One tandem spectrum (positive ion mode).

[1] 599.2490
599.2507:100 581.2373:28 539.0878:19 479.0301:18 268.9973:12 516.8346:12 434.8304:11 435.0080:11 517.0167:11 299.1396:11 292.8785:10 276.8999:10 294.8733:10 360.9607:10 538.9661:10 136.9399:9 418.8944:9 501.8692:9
Tentative composition C33H35N4O7+. Retention time: 0.4 min.

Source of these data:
Organism: Homo sapiens
Preparation in this study: Serum lipid extraction.
Study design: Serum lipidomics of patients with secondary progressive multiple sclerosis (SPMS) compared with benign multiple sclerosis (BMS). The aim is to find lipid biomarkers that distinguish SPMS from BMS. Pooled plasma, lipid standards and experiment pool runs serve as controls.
Method: LC-QTOF positive mode
Clinical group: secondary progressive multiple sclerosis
Material: serum
Study: Metabolomics Workbench ST000688 - GNPS - Biomarkers for different types of Multiple Scelerosis (MS) (BMS vs SPMS lipidomics)
Tags: Metabolomics Workbench, ST000688, MS analysis
